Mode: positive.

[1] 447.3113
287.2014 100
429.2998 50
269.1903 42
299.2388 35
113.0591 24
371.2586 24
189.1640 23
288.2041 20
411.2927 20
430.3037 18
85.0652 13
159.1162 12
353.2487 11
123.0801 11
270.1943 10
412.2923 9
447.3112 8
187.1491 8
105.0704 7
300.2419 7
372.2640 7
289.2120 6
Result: C27H43O5+; most likely C27H42O5 as [M+H]+. No structure assigned. Retention time: 4.2 min.

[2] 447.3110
287.2007 100 C19H27O2+
429.3011 63
269.1909 40
299.2377 35 C21H31O+
113.0593 32 C6H9O2+
411.2891 27 C27H39O3+
189.1636 27 C14H21+
371.2587 25 C24H35O3+
288.2055 23
123.0800 19 C8H11O+
289.2157 16 C19H29O2+
85.0648 16 C5H9O+
430.3050 14
159.1171 14 C12H15+
393.2797 10 C27H37O2+
105.0689 10 C8H9+
133.1011 10 C10H13+
300.2415 10
353.2485 9
447.3144 9 C27H43O5+ precursor
412.2929 8
360.1377 8
Result: C27H43O5+; most likely C27H42O5 as [M+H]+. No structure assigned. Likely class: Steroids and steroid derivatives. Retention time: 4.3 min.

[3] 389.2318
163.0386 100 C9H7O3+
181.0493 44 C9H9O4+
371.2231 26
353.2121 12
164.0422 9
191.1785 9 C14H23+
372.2278 7
191.0690 5 C11H11O3+
182.0514 5
189.1638 4 C14H21+
135.0445 4
123.0804 4
165.0529 3
133.1017 3
389.2319 3 C23H33O5+ precursor
125.0606 2
121.1003 2
153.0536 2
135.1188 2
137.0948 2
354.2097 2
119.0847 1
Result: [M+H]+ of C23H32O5; a weak lead is Mer-NF5003E, CC1CCC2C(C)(C)C(O)CCC2(C)C12Cc1c(O)cc(CO)c(C=O)c1O2 or something close to it. Retention time: 4.4 min.
Ranked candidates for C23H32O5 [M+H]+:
- Mer-NF5003E, CC1CCC2C(C)(C)C(O)CCC2(C)C12Cc1c(O)cc(CO)c(C=O)c1O2, p=0.36
- Myrothecisin D, CC1CCC2C(=CCC(O)C2(C)C)C1(C)Cc1c(O)cc(CO)c(C=O)c1O, p=0.19
- CC1CCC2C(C)(C)C(O)CCC2(C)C12Cc1c(cc(CO)c(C=O)c1O)O2, p=0.13
- other, p=0.32

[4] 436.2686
124.0397 100 C6H6NO2+
123.0789 13
107.0835 12
193.0829 11 C9H14NaO3+
349.1622 11 C17H26NaO6+
121.0995 9
177.0908 9 C11H13O2+
267.1249 9
135.1133 9
123.1180 8
97.0637 8 C6H9O+
175.1165 8
293.1294 7
303.1159 7
249.1115 7
139.1104 7
95.0842 7
209.0853 7
165.0486 6
265.1056 6
303.2031 6
155.1059 6 C9H15O2+
Result: Best ion formula, uncertain: C22H39NNaO6+. Another ion of the same compound would help confirm this. Retention time: 4.5 min.

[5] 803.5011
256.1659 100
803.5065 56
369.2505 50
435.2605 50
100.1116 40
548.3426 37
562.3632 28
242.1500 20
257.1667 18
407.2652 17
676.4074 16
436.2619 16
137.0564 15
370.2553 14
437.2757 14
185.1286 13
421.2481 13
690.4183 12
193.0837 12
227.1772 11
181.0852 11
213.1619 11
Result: Small ions: 100.1116 C6H14N+. Formula: undetermined. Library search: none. Retention time: 4.6 min.

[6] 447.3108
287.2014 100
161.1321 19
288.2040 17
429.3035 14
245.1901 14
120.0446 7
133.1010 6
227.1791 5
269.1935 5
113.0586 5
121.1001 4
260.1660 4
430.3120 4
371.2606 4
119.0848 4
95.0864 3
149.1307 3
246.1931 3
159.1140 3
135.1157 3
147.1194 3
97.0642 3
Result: Ion formula C27H43O5+; adduct and structure open. A better scan would help confirm this. Retention time: 4.8 min.

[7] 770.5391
368.2551 100
453.3085 72 C25H43NO6+•
340.2601 37
522.3300 37 C28H46N2O7+•
86.0965 27 C5H12N+
255.1710 21
369.2580 19
454.3109 19
540.3381 18 C26H46N5O7+
635.4153 15
523.3333 13
268.1665 9
752.5296 8 C38H70N7O8+
341.2626 7
541.3427 7
636.4200 6
231.2060 4 C12H27N2O2+
118.1224 4 C6H16NO+
286.1774 4 C14H20N7+
300.2284 4
256.1745 4
157.1341 4
Result: [M+H]+ of C38H71N7O9; a weak lead is CCCCCCCC(=O)NCC(=O)NC(C)C(=O)NC(CC(C)C)C(=O)NC(C)(C)C(=O)NC(CO)C(=O)NC(C(=O)NC(CO)CC(C)C)C(C)CC or something close to it. Retention time: 5.0 min.
Ranked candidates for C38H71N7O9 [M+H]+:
- CCCCCCCC(=O)NCC(=O)NC(C)C(=O)NC(CC(C)C)C(=O)NC(C)(C)C(=O)NC(CO)C(=O)NC(C(=O)NC(CO)CC(C)C)C(C)CC, p=0.23
- other, p=0.77

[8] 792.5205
792.5214 100 C38H71N7NaO9+ precursor
647.4131 1
774.5132 1
404.7437 1
209.0773 1
762.5084 1 C37H69N7NaO8+
197.0755 1
790.5130 1
211.0965 1 C11H15O4+
775.5151 1 C38H70N7NaO8+•
538.3622 1
Result: [M+Na]+ of C38H71N7O9; a weak lead is CCCCCCCC(=O)NCC(=O)NC(C)C(=O)NC(CC(C)C)C(=O)NC(C)(C)C(=O)NC(CO)C(=O)NC(C(=O)NC(CO)CC(C)C)C(C)CC or something close to it. Another ion of the same compound would help confirm this. Retention time: 5.0 min.

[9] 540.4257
340.3216 100 C21H42NO2+
283.2635 36 C18H35O2+
341.3248 23
540.4261 21 C31H58NO6+ precursor
123.1167 17 C9H15+
102.0911 10 C5H12NO+
284.2670 7
366.3379 5
300.2908 3
342.3276 2
367.3399 2
81.0692 2
278.1627 2
128.1068 1
123.0421 1
84.0807 1
Result: C31H58NO6+; most likely C31H57NO6 as [M+H]+. No structure assigned. Retention time: 5.3 min.
Ranked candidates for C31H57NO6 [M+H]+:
- CCCCCCCCCCCCCCCC(=O)OCCN1C(C)(C)CC(OC(=O)CCC(=O)O)CC1(C)C (in silico), p=0.23
- other, p=0.77

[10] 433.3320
255.2111 100 C19H27+
273.2208 74 C19H29O+
256.2153 22
161.1329 20 C12H17+
147.1174 17 C11H15+
274.2252 16
415.3190 15 C27H43O3+
173.1309 12
121.1011 8 C9H13+
113.0592 8 C6H9O2+
135.1165 7 C10H15+
159.1192 7
133.1001 6 C10H13+
95.0842 6
257.2169 5
433.3300 5 C27H45O4+ precursor
416.3275 5
107.0861 5 C8H11+
121.0618 4
271.2118 4
123.0772 4
145.1004 4 C11H13+
Result: [M+H]+ of C27H44O4; a weak lead is Barbourgenin, CC1C2C(CC3C4CCC5CC(O)CCC5(C)C4CCC32C)OC12CCC(CO)CO2 or something close to it. Retention time: 5.4 min.

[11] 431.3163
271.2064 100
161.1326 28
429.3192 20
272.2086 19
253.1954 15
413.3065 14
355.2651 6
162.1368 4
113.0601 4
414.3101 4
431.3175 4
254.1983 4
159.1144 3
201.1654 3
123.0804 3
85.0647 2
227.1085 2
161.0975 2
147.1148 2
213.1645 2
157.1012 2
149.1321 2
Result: C27H43O4+; most likely C27H42O4 as [M+H]+. No structure assigned. Retention time: 5.5 min.

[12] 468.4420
368.3531 100 C23H46NO2+
311.2953 82
468.4426 46 C29H58NO3+ precursor
369.3567 26
209.0774 18
123.0437 17
328.3206 16 C20H42NO2+
102.0908 15 C5H12NO+
312.2961 14
123.0795 11 C8H11O+
237.1083 7
151.1114 7 C10H15O+
165.0927 7
179.1061 7 C11H15O2+
85.0645 6 C5H9O+
295.1523 6
123.1161 6 C9H15+
223.0960 6
253.1044 6
119.0857 6 C9H11+
283.1160 5
109.0978 5
Result: [M+H]+ of C29H57NO3; a weak lead is CCCCCCCCCCCCCCCCCC(=O)OCCN1C(C)(C)CC(O)CC1(C)C or something close to it. Likely class: Fatty Acyls. Retention time: 5.6 min.
Ranked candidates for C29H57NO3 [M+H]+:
- CCCCCCCCCCCCCCCCCC(=O)OCCN1C(C)(C)CC(O)CC1(C)C, p=0.70
- other, p=0.30

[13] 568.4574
368.3526 100 C23H46NO2+
311.2926 29
369.3537 27
123.1161 21 C9H15+
568.4587 13 C33H62NO6+ precursor
123.0419 12
102.0911 10 C5H12NO+
181.0842 7
267.1210 7
209.0786 7
197.0803 5 C10H13O4+
465.2446 5
81.0708 5 C6H9+
237.1099 5
312.3005 5
394.3714 5
137.0565 4
195.0962 4
279.1195 4
511.2518 4
311.1490 4
121.0639 4
Result: C33H62NO6+; most likely C33H61NO6 as [M+H]+. No structure assigned. A better scan would help confirm this. Retention time: 5.6 min.
Ranked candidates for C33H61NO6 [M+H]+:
- CCCCCCCCCCCCCCCCCC(=O)OCCN1C(C)(C)CC(OC(=O)CCC(=O)O)CC1(C)C (in silico), p=0.18
- other, p=0.82

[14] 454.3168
250.1076 100
176.1068 40 C11H14NO+
149.0960 38 C10H13O+
178.1225 37 C11H16NO+
222.1127 31 C12H16NO3+
204.1021 26 C12H14NO2+
136.0755 21 C8H10NO+
251.1109 15
151.1118 12 C10H15O+
194.1182 6 C11H16NO2+
232.0962 5 C13H14NO3+
107.0494 5 C7H7O+
206.0806 5 C11H12NO3+
223.1144 5
148.1122 5 C10H14N+
150.0992 5
240.1239 4
167.1063 4 C10H15O2+
179.1267 4
177.0925 4
177.1079 4
195.1022 4
Result: Best ion formula, uncertain: C25H44NO6+. Another ion of the same compound would help confirm this. Retention time: 5.9 min.

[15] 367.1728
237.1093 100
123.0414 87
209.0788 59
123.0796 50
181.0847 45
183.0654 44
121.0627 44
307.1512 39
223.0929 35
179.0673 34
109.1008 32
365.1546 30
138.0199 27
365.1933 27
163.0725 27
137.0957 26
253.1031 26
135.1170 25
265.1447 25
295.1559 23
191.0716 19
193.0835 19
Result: Losses from the precursor: C2H4O2 to 307.1512. Small ions: 137.0957 C9H13O+, 135.1170 C10H15+, 109.1008 C8H13+. Formula: undetermined. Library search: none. Retention time: 6.1 min.

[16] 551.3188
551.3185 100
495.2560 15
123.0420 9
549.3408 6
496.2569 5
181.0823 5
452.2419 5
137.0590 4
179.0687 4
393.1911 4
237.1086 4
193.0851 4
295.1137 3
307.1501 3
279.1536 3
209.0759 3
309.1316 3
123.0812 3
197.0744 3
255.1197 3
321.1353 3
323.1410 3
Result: Losses from the precursor: C4H8 to 495.2560. Formula: undetermined. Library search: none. Retention time: 6.2 min.

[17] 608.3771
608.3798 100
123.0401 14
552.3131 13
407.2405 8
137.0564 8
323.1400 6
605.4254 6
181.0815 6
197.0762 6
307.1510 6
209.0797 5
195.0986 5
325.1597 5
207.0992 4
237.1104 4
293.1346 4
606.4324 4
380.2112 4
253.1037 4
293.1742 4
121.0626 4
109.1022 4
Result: Losses from the precursor: C4H8 to 552.3131. Formula: undetermined. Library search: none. Retention time: 6.2 min.

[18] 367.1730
237.1106 100
123.0415 81
209.0775 64
179.0681 58 C8H12NaO3+
307.1506 49 C15H24NaO5+
365.1982 49
365.1549 46
367.1746 44 C17H28NaO7+ precursor
179.1072 42 C11H15O2+
223.0929 42 C10H16NaO4+
365.2347 41
149.0946 40
183.0605 40
277.1812 38
181.0823 34
109.0645 32 C7H9O+
121.0630 32 C6H10NaO+
163.0729 30 C8H12NaO2+
125.0181 30
137.0956 30 C9H13O+
195.1006 29 C11H15O3+
123.1140 29
Result: Best ion formula, uncertain: C17H28NaO7+. A better scan would help confirm this. Retention time: 6.2 min.

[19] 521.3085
521.3080 100 C27H46NaO8+ precursor
465.2451 16 C23H38NaO8+
519.3573 7
518.3759 6
519.2958 5
123.0396 5
467.2568 5
123.1162 5 C9H15+
466.2517 5 C23H39NaO8+•
181.0831 5 C8H14NaO3+
139.0732 4 C6H12NaO2+
277.1412 4 C14H22NaO4+
446.4000 4
391.1733 4 C19H28NaO7+
333.2103 4
153.0524 4 C6H10NaO3+
249.1094 4 C12H18NaO4+
279.1543 4
235.1277 3
279.1226 3 C15H19O5+
295.1518 3 C14H24NaO5+
519.2631 3
Result: C27H46NaO8+; most likely C27H46O8 as [M+Na]+. No structure assigned. A better scan would help confirm this. Retention time: 6.3 min.

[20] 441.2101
161.0596 100 C10H9O2+
163.0747 84 C10H11O2+
207.0644 74 C11H11O4+
181.0484 72 C9H9O4+
235.0608 69
179.0702 57 C10H11O3+
181.0854 43 C10H13O3+
209.0772 37
133.0652 34 C9H9O+
123.0419 33
237.1074 33
135.0803 29 C9H11O+
153.0518 24 C6H10NaO3+
225.0759 24 C11H13O5+
208.0681 23
137.0569 23 C6H10NaO2+
197.0800 22 C10H13O4+
109.0644 21 C7H9O+
193.0824 19 C9H14NaO3+
151.0748 17 C9H11O2+
251.1270 16 C14H19O4+
121.0621 16 C6H10NaO+
Result: C20H34NaO9+; most likely C20H34O9 as [M+Na]+. No structure assigned. A better scan would help confirm this. Retention time: 6.4 min.

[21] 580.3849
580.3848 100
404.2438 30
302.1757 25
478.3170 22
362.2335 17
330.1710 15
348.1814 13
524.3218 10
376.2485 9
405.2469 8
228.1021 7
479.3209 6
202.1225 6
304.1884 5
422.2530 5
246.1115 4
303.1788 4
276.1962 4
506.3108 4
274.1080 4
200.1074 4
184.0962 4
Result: Losses from the precursor: C4H8 to 524.3218. Ranked ion formulas (unconfirmed): C32H54NO8+ 0.80. Under C32H54NO8+: fragments: 524.3218 C28H46NO8+, 506.3108 C28H44NO7+, 478.3170 C27H44NO6+, 422.2530 C23H36NO6+, 404.2438 C23H34NO5+, 376.2485 C22H34NO4+, 362.2335 C21H32NO4+, 348.1814 C19H26NO5+, 302.1757 C18H24NO3+, 276.1962 C17H26NO2+, 274.1080 C15H16NO4+, 246.1115 C14H16NO3+, 228.1021 C14H14NO2+, 202.1225 C13H16NO+, 200.1074 C13H14NO+, 184.0962 C9H14NO3+. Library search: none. Retention time: 6.5 min.

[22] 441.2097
123.0420 100
181.0842 72 C8H14NaO3+
237.1105 71
255.1222 62 C13H19O5+
311.1479 44 C16H23O6+
109.1005 43 C8H13+
197.0804 43 C10H13O4+
179.0687 42
195.0993 41 C9H16NaO3+
235.1304 37 C12H20NaO3+
209.0767 35
267.1181 34
137.0579 34 C6H10NaO2+
123.0802 33 C8H11O+
121.0605 33
193.0829 32 C9H14NaO3+
439.1953 31
439.2333 28
221.1165 28 C13H17O3+
295.1495 27
179.1027 26
439.3602 25
Result: C20H34NaO9+; most likely C20H34O9 as [M+Na]+. No structure assigned. A better scan would help confirm this. Retention time: 6.5 min.

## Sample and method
Instrument: impact HD
Run type: blank
Method: LC-MS/MS, Bruker impact HD
Project: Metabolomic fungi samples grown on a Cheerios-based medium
Tags: Metabolomic, fungi, Microbes, Cheerios
